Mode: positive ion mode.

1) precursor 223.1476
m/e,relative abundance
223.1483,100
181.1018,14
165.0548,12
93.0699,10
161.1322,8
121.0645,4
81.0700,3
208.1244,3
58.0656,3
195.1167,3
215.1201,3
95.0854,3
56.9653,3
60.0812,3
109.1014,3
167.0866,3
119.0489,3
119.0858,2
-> Best ion formula, uncertain: C17H19+. The call may need more than this one scan. tR 282 s.

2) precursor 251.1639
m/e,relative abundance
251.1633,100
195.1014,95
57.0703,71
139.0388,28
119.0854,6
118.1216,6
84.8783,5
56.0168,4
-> [M+H]+ of C15H22O3, probably 3,5-Di-Tert-Butyl-4-Hydroxybenzoic Acid, CC(C)(C)c1cc(C(=O)O)cc(C(C)(C)C)c1O. tR 337 s.
Possible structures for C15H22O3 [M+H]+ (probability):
3,5-Di-Tert-Butyl-4-Hydroxybenzoic Acid, CC(C)(C)c1cc(C(=O)O)cc(C(C)(C)C)c1O, p=70%
other, p=30%

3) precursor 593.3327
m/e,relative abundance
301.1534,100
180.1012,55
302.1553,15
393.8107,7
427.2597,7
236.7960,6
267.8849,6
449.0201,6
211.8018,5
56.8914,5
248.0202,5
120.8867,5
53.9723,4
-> C33H45N4O6+; most likely C33H44N4O6 as [M+H]+. No structure assigned. Another ion of the same compound would help confirm this. tR 396 s.

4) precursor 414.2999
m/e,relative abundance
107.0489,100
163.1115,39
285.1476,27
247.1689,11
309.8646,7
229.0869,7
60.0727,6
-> C26H40NO3+; most likely C26H36O3 as [M+NH4]+. No structure assigned. tR 474 s.

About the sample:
Organism or sample type: Rattus
Acquired on: Q Exactive
Preparation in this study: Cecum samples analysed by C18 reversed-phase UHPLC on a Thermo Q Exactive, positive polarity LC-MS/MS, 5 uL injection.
Material: cecum
Method: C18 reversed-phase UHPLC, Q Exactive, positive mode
Study: SEED - Rat Cecum
Keywords: SEED, CMI, rat, cecum
